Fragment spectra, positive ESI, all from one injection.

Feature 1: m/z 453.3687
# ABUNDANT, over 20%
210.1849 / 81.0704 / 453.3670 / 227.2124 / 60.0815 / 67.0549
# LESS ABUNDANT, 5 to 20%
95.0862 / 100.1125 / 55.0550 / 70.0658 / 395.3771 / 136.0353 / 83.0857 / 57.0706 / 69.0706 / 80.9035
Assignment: Best ion formula, uncertain: C26H49N2O4+. Collision energy 27.5.
Peaks: 55.0550 C4H7+; 57.0706 C4H9+; 60.0815 C3H10N+; 67.0549 C5H7+; 69.0706 C5H9+; 70.0658 C4H8N+; 81.0704 C6H9+; 83.0857 C6H11+; 95.0862 C7H11+; 100.1125 C6H14N+; 210.1849 C13H24NO+; 227.2124 C13H27N2O+; 453.3670 precursor

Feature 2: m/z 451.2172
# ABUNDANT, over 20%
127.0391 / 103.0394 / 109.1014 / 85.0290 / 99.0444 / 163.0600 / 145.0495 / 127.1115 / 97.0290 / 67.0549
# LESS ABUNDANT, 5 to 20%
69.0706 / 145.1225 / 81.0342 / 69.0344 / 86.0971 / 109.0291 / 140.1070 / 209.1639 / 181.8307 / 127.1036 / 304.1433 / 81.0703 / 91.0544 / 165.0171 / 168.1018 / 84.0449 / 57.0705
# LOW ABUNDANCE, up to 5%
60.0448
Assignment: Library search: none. Formula: undetermined. Losses from the precursor: C12H20O10 to 127.1115. Fragments with one fitting formula: 145.1225 C8H17O2+, 140.1070 C8H14NO+, 127.0391 C6H7O3+, 109.1014 C8H13+, 109.0291 C6H5O2+, 103.0394 C4H7O3+, 99.0444 C5H7O2+, 97.0290 C5H5O2+, 91.0544 C7H7+, 86.0971 C5H12N+, 85.0290 C4H5O2+, 84.0449 C4H6NO+, 81.0703 C6H9+, 81.0342 C5H5O+, 69.0706 C5H9+, 67.0549 C5H7+, 57.0705 C4H9+. Collision energy 27.5.

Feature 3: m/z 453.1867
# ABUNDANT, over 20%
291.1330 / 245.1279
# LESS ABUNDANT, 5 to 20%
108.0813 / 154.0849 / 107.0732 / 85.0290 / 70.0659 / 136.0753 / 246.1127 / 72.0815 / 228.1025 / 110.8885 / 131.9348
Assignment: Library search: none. Formula: undetermined. Fragments with one fitting formula: 108.0813 C7H10N+, 85.0290 C4H5O2+. Collision energy 27.5.

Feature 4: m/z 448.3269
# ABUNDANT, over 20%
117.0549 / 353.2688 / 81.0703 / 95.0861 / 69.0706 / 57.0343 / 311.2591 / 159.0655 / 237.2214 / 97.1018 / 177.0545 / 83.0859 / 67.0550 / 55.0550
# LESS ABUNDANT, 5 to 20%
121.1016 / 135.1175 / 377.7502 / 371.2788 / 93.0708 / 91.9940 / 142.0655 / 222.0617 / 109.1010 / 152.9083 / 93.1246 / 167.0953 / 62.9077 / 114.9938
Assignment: Best ion formula, uncertain: C23H46NO7+. Collision energy 27.5.
Peaks: 55.0550 C4H7+; 57.0343 C3H5O+; 67.0550 C5H7+; 69.0706 C5H9+; 81.0703 C6H9+; 83.0859 C6H11+; 93.0708 C7H9+; 95.0861 C7H11+; 97.1018 C7H13+; 109.1010 C8H13+; 117.0549 C5H9O3+; 121.1016 C9H13+; 135.1175 C10H15+; 159.0655 C7H11O4+; 167.0953 C9H13NO2+•; 177.0545 C10H9O3+; 222.0617 C7H12NO7+; 237.2214 C16H29O+; 311.2591 C19H35O3+ (C4H11NO4 lost); 353.2688 C21H37O4+ (C2H9NO3 lost)

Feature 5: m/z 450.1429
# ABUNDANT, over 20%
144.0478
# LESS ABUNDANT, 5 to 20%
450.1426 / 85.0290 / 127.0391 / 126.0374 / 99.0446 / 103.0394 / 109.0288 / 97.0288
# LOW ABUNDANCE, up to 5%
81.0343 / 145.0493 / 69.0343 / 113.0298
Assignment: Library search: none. Candidate ion formulas, none certain: C18H28NO10S+ (84% of fragment height). Losses from the precursor: C12H20O10 to 126.0374. Fragments with one fitting formula: 127.0391 C6H7O3+, 109.0288 C6H5O2+, 103.0394 C4H7O3+, 99.0446 C5H7O2+, 97.0288 C5H5O2+, 85.0290 C4H5O2+. Collision energy 27.5.

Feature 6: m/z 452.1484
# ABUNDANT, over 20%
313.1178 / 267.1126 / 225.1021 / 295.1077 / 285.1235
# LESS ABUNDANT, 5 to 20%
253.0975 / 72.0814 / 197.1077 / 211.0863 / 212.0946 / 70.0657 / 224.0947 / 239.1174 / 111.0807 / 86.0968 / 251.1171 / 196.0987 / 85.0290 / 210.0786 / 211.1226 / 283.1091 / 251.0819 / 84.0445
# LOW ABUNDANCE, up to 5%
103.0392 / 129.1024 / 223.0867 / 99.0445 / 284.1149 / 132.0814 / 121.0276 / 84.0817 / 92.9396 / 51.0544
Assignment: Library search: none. Formula: undetermined. Fragments with one fitting formula: 111.0807 C7H11O+, 86.0968 C5H12N+, 85.0290 C4H5O2+, 84.0445 C4H6NO+, 72.0814 C4H10N+, 70.0657 C4H8N+. Collision energy 27.5.

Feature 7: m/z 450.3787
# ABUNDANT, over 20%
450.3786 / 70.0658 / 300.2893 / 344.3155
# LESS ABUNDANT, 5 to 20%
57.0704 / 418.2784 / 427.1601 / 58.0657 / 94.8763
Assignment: Best ion formula, uncertain: C24H52NO6+. Collision energy 27.5.

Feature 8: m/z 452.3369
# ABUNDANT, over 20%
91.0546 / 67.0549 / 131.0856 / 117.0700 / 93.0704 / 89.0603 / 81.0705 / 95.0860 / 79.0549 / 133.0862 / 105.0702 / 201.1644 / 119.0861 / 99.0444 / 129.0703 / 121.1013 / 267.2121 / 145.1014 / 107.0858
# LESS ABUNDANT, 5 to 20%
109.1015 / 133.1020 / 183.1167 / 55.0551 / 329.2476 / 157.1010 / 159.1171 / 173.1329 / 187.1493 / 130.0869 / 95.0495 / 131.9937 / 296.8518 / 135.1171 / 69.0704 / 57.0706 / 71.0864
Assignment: C26H46NO5+; most likely C26H42O5 as [M+NH4]+. No structure assigned. Collision energy 27.5.
Peaks: 55.0551 C4H7+; 57.0706 C4H9+; 67.0549 C5H7+; 69.0704 C5H9+; 71.0864 C5H11+; 79.0549 C6H7+; 81.0705 C6H9+; 91.0546 C7H7+; 93.0704 C7H9+; 95.0495 C6H7O+; 95.0860 C7H11+; 99.0444 C5H7O2+; 105.0702 C8H9+; 107.0858 C8H11+; 109.1015 C8H13+; 117.0700 C9H9+; 119.0861 C9H11+; 121.1013 C9H13+; 129.0703 C10H9+; 131.0856 C10H11+; 133.1020 C10H13+; 135.1171 C10H15+; 145.1014 C11H13+; 157.1010 C12H13+; 159.1171 C12H15+; 173.1329 C13H17+; 183.1167 C14H15+; 187.1493 C14H19+; 201.1644 C15H21+
Candidates for C26H42O5 [M+NH4]+, with the chance of each: CCC=CCC=CCC=CCC=CCC=CCCCC(=O)OCCOCCOCCO (in silico) 0.21; none of these 0.79

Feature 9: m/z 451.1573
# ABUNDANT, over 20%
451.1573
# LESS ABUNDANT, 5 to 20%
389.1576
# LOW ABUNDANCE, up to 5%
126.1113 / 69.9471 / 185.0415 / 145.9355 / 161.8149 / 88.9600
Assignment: Best ion formula, uncertain: C20H28NaO10+. Collision energy 27.5.

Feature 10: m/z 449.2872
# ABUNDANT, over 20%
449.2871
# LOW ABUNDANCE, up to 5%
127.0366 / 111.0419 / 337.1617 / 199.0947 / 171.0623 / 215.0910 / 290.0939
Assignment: [M+Na]+ of C24H42O6; best candidate, uncertain: CC(C)(C)CC(C)(C)c1ccc(OCCOCCOCCOCCOCCO)cc1. Collision energy 27.5.
Peaks: 111.0419 C4H8NaO2+; 127.0366 C4H8NaO3+; 171.0623 C6H12NaO4+; 199.0947 C8H16NaO4+; 449.2871 precursor
Candidates for C24H42O6 [M+Na]+, with the chance of each: CC(C)(C)CC(C)(C)c1ccc(OCCOCCOCCOCCOCCO)cc1 0.63; CCCCCC(C)(C)c1ccc(OCCOCCOCCOCCOCCO)cc1 0.05; CCOCCOCCOCC(OCCO)Oc1ccc(C(C)(C)CC(C)(C)C)cc1 0.04; none of these 0.28

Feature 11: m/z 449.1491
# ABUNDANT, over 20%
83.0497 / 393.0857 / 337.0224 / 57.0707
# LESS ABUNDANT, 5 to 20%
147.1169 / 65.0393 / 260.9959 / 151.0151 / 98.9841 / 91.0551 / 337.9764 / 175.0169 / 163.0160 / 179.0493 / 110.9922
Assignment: [M+H]+ of C19H30O8P2; best candidate, uncertain: CC(C)(C)c1ccc(OP2(=O)OCC3(COP(=O)(O)OC3)CO2)c(C(C)(C)C)c1. Collision energy 27.5.
Peaks: 57.0707 C4H9+; 65.0393 C5H5+; 83.0497 C5H7O+; 91.0551 C7H7+; 98.9841 H4O4P+; 147.1169 C11H15+; 151.0151 C4H8O4P+; 163.0160 C5H8O4P+; 175.0169 C6H8O4P+; 179.0493 C13H7O+
Candidates for C19H30O8P2 [M+H]+, with the chance of each: CC(C)(C)c1ccc(OP2(=O)OCC3(COP(=O)(O)OC3)CO2)c(C(C)(C)C)c1 0.54; none of these 0.46

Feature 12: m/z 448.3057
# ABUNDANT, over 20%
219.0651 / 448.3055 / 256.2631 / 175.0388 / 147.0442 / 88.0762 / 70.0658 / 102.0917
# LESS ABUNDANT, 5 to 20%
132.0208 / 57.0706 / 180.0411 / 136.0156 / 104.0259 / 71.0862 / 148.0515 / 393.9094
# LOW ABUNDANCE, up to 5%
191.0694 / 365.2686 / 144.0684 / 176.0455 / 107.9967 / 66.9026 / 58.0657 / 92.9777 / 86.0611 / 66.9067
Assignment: Best ion formula, uncertain: C26H42NO5+. Collision energy 27.5.
Peaks: 57.0706 C4H9+; 70.0658 C4H8N+; 71.0862 C5H11+; 88.0762 C4H10NO+; 102.0917 C5H12NO+; 147.0442 C9H7O2+; 175.0388 C10H7O3+; 219.0651 C12H11O4+; 365.2686 C22H37O4+ (C4H5NO lost); 448.3055 precursor

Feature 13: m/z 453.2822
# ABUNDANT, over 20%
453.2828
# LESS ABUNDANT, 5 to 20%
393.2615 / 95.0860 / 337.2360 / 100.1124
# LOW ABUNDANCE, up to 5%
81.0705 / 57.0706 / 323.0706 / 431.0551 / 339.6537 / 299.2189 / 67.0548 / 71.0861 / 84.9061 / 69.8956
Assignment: Best ion formula, uncertain: C23H42NaO7+. Collision energy 27.5.
Peaks: 57.0706 C4H9+; 67.0548 C5H7+; 71.0861 C5H11+; 81.0705 C6H9+; 95.0860 C7H11+; 337.2360 C18H34NaO4+ (C5H8O3 lost); 393.2615 C21H38NaO5+ (C2H4O2 lost); 453.2828 precursor

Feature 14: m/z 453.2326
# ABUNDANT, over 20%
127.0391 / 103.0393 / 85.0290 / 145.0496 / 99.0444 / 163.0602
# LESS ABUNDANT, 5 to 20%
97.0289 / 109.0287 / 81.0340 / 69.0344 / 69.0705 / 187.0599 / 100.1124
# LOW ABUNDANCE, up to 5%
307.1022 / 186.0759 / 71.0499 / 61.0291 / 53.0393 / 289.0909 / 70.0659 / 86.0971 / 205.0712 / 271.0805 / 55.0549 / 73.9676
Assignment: C20H37O11+; most likely C20H36O11 as [M+H]+. No structure assigned. Collision energy 27.5.
Peaks: 69.0344 C4H5O+; 69.0705 C5H9+; 81.0340 C5H5O+; 85.0290 C4H5O2+; 97.0289 C5H5O2+; 99.0444 C5H7O2+; 103.0393 C4H7O3+; 109.0287 C6H5O2+; 127.0391 C6H7O3+; 145.0496 C6H9O4+; 163.0602 C6H11O5+; 187.0599 C8H11O5+; 307.1022 C12H19O9+ (C8H18O2 lost)

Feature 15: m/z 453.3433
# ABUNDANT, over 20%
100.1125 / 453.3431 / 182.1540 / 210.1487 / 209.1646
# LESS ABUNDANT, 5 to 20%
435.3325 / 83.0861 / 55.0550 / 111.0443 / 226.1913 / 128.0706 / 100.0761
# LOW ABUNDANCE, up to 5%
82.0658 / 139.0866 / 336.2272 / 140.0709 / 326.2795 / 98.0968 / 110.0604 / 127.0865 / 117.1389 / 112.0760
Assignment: [M+H]+ of C24H44N4O4; best candidate, uncertain: O=C1CCCCC(=O)NCCCCCCNC(=O)CCCCC(=O)NCCCCCCN1. Likely class: Lactams. Collision energy 27.5.
Peaks: 55.0550 C4H7+; 82.0658 C5H8N+; 83.0861 C6H11+; 100.0761 C5H10NO+; 100.1125 C6H14N+; 111.0443 C6H7O2+; 128.0706 C6H10NO2+; 139.0866 C7H11N2O+; 182.1540 C11H20NO+; 209.1646 C12H21N2O+; 210.1487 C12H20NO2+; 226.1913 C12H24N3O+; 453.3431 precursor
Candidates for C24H44N4O4 [M+H]+, with the chance of each: O=C1CCCCC(=O)NCCCCCCNC(=O)CCCCC(=O)NCCCCCCN1 0.64; O=C1CCCCCNC(=O)CCCCCNC(=O)CCCCCNC(=O)CCCCCN1 0.03; none of these 0.33

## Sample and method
Source given for the study: Marchantia polymorpha
Instrument: Q Exactive
Dataset: Reference metabolome of Marchantia polymorpha, several tissues, redundant spectra removed
